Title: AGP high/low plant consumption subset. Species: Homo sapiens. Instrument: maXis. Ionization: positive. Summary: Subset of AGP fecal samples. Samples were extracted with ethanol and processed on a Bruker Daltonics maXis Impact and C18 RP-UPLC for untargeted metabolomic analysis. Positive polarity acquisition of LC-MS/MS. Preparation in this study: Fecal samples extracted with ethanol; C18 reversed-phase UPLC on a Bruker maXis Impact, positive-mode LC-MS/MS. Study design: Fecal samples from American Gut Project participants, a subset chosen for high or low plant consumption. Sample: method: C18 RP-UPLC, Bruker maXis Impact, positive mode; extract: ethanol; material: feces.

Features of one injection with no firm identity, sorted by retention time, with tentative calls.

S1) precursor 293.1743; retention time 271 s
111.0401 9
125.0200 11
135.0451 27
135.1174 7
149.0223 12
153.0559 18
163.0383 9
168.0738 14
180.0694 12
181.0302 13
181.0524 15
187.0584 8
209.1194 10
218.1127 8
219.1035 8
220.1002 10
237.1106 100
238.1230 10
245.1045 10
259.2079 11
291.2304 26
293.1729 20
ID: Best ion formula, uncertain: C17H25O4+.

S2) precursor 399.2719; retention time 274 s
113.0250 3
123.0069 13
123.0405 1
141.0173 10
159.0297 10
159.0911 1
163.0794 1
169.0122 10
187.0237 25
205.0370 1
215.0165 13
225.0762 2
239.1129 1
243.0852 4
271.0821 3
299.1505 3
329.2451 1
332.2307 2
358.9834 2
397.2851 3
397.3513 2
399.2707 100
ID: Best ion formula, uncertain: C20H40NaO6+.

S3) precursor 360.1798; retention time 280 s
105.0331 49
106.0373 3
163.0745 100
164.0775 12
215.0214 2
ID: Tentatively Di(propylene glycol) dibenzoate, CC(COCC(C)OC(=O)c1ccccc1)OC(=O)c1ccccc1 (C20H22O5, [M+NH4]+). Class: Benzene and substituted derivatives.
Possible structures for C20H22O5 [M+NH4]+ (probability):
Di(propylene glycol) dibenzoate, CC(COCC(C)OC(=O)c1ccccc1)OC(=O)c1ccccc1 (0.63)
2-(2-benzoyloxypropoxy)propyl benzoate, CC(COC(=O)c1ccccc1)OCC(C)OC(=O)c1ccccc1 (0.14)
2-(1-benzoyloxypropan-2-yloxy)propyl benzoate, CC(COC(=O)c1ccccc1)OC(C)COC(=O)c1ccccc1 (0.06)
3-(3-benzoyloxypropoxy)propyl benzoate, O=C(OCCCOCCCOC(=O)c1ccccc1)c1ccccc1 (0.04)
not listed (0.13)
Peaks:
105.0331 C7H5O+
163.0745 C10H11O2+

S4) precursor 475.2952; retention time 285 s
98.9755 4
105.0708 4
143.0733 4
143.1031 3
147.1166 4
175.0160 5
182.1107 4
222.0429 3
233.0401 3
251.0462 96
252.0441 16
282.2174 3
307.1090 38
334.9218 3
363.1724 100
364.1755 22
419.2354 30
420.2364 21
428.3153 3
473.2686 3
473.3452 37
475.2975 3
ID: Tentatively bis(2,4-ditert-butylphenyl) hydrogen phosphate, CC(C)(C)c1ccc(OP(=O)(O)Oc2ccc(C(C)(C)C)cc2C(C)(C)C)c(C(C)(C)C)c1 (C28H43O4P, [M+H]+). Class: Organic phosphoric acids and derivatives.
Possible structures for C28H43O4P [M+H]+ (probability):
bis(2,4-ditert-butylphenyl) hydrogen phosphate, CC(C)(C)c1ccc(OP(=O)(O)Oc2ccc(C(C)(C)C)cc2C(C)(C)C)c(C(C)(C)C)c1 (0.52)
not listed (0.48)
Peaks:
147.1166 C11H15+
175.0160 C6H8O4P+
251.0462 C12H12O4P+
307.1090 C16H20O4P+
363.1724 C20H28O4P+
419.2354 C24H36O4P+ (C4H8 lost)
475.2975 C28H44O4P+ (precursor)

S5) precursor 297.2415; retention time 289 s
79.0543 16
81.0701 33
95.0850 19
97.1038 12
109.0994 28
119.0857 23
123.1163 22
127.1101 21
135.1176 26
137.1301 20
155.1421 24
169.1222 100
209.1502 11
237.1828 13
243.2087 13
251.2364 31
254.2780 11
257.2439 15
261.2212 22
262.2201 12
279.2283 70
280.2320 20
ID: Likely formula C18H32O3 ([M+H]+, ion C18H33O3+). A better scan would help confirm this.
Peaks:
79.0543 C6H7+
81.0701 C6H9+
95.0850 C7H11+
119.0857 C9H11+
123.1163 C9H15+
155.1421 C10H19O+
169.1222 C10H17O2+
251.2364 C17H31O+ (CH2O2 lost)
261.2212 C18H29O+ (2 H2O lost)

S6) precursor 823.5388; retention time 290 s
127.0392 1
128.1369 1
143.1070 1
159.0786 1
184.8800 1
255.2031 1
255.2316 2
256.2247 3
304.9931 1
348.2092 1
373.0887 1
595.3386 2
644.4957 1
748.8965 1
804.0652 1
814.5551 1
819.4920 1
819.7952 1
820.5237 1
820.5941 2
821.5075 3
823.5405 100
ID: Unassigned.

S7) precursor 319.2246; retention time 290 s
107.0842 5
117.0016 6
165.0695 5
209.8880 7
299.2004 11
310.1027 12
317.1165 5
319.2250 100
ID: Composition C18H32NaO3+; not identified further. Another ion of the same compound would help confirm this.

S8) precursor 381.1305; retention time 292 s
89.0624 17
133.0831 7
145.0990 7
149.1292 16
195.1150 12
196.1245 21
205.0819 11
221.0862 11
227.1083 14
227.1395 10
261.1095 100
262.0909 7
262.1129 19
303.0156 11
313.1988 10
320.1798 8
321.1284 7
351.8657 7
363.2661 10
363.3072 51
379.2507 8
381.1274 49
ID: Best ion formula, uncertain: C20H22NaO6+.

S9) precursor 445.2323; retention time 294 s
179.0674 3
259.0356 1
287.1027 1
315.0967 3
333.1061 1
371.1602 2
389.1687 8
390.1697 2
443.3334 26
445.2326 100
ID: Best ion formula, uncertain: C20H39NaO7P+.

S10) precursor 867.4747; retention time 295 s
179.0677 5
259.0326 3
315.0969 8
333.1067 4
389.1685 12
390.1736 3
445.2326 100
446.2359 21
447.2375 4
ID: Best ion formula, uncertain: C40H78NaO14P2+.
Peaks:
179.0677 C8H12NaO3+
333.1067 C12H23NaO7P+
389.1685 C16H31NaO7P+

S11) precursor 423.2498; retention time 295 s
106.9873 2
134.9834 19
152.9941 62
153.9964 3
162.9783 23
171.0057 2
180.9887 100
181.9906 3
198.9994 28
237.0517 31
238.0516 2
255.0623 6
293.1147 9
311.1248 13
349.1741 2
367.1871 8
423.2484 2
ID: Likely dibutyl 2-dibutoxyphosphorylbutanedioate, CCCCOC(=O)CC(C(=O)OCCCC)P(=O)(OCCCC)OCCCC (C20H39O7P, [M+H]+).
Possible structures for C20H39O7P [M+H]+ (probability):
dibutyl 2-dibutoxyphosphorylbutanedioate, CCCCOC(=O)CC(C(=O)OCCCC)P(=O)(OCCCC)OCCCC (0.76)
not listed (0.24)
Peaks:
134.9834 C3H4O4P+
152.9941 C3H6O5P+
162.9783 C4H4O5P+
180.9887 C4H6O6P+
198.9994 C4H8O7P+
237.0517 C8H14O6P+
255.0623 C8H16O7P+
293.1147 C12H22O6P+
311.1248 C12H24O7P+
367.1871 C16H32O7P+ (C4H8 lost)
423.2484 C20H40O7P+ (precursor)

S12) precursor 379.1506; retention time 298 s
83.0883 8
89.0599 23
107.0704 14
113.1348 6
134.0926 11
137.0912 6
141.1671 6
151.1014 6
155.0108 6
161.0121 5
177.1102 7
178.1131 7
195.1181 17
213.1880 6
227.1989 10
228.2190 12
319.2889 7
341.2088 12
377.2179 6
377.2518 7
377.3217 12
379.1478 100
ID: Not annotated.

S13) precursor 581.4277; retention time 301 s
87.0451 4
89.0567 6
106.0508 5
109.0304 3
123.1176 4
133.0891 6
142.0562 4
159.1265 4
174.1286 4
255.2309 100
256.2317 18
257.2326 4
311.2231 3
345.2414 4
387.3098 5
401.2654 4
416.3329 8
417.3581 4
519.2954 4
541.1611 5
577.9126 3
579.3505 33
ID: Best ion formula, uncertain: C30H61O10+. A better scan would help confirm this.
Possible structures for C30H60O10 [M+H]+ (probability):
CCCCCCCCCCCCCC(=O)OCCOCCOCCOCCOCCOCCOCCOCCO (0.35)
not listed (0.65)
Peaks:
255.2309 C16H31O2+
387.3098 C22H43O5+
417.3581 C24H49O5+

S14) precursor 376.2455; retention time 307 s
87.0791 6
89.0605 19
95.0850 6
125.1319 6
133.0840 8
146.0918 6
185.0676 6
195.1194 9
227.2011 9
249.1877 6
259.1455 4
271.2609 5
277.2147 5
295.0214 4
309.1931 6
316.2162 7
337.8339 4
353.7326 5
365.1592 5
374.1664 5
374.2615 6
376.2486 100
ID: Unassigned.

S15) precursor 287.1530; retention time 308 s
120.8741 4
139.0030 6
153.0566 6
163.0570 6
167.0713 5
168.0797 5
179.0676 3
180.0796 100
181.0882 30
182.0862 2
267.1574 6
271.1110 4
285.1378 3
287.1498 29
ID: Best ion formula, uncertain: C20H19N2+.
Peaks:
168.0797 C12H10N+
180.0796 C13H10N+
181.0882 C13H11N+•

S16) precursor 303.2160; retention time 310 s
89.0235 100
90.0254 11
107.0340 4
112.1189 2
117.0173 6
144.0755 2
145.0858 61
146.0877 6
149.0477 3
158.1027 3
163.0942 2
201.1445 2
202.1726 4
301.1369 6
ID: Ranked ion formulas (unconfirmed): C16H31O5+ (49% of fragment height). Top candidate: [M+H]+ of C16H30O5. Under C16H31O5+: peaks explained: 145.0858 C7H13O3+, 117.0173 C4H5O4+, 107.0340 C3H7O4+, 89.0235 C3H5O3+.

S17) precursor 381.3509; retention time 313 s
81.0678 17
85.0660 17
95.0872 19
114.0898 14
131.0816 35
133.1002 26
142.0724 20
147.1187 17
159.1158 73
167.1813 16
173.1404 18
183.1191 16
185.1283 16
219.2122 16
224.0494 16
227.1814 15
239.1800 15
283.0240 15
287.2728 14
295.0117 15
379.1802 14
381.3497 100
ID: Unknown.

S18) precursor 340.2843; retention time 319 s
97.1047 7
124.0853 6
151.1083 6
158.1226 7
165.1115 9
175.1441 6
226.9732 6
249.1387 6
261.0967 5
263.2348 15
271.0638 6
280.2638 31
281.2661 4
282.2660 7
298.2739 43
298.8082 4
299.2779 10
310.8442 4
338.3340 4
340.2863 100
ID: Composition C20H38NO3+; not identified further.

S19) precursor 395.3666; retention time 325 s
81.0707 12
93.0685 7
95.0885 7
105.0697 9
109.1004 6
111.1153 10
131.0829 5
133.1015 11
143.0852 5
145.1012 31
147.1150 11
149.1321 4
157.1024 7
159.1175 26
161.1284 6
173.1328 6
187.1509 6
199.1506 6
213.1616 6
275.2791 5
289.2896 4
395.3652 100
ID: Best ion formula, uncertain: C29H47+.
Peaks:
81.0707 C6H9+
105.0697 C8H9+
109.1004 C8H13+
133.1015 C10H13+
143.0852 C11H11+
145.1012 C11H13+
149.1321 C11H17+
159.1175 C12H15+
173.1328 C13H17+
289.2896 C21H37+
395.3652 C29H47+ (precursor)

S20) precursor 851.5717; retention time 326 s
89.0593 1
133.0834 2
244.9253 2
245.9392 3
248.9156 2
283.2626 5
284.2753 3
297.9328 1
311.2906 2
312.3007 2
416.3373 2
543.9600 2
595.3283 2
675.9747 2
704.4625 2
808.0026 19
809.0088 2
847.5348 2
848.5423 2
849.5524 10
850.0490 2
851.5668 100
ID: Unassigned.

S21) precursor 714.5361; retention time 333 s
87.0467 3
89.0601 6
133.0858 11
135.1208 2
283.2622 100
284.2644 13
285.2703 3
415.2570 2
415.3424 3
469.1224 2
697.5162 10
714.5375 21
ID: Unassigned.

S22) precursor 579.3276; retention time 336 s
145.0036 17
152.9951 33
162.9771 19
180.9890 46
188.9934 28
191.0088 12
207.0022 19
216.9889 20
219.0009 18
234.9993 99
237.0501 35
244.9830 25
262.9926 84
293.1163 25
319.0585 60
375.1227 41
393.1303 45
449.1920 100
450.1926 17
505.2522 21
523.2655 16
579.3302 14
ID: Best ion formula, uncertain: C28H52O10P+.
Peaks:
152.9951 C3H6O5P+
180.9890 C4H6O6P+
188.9934 C6H6O5P+
216.9889 C7H6O6P+
234.9993 C7H8O7P+
244.9830 C8H6O7P+
293.1163 C19H17O3+
393.1303 C16H26O9P+
449.1920 C20H34O9P+
523.2655 C24H44O10P+ (C4H8 lost)
579.3302 C28H52O10P+ (precursor)
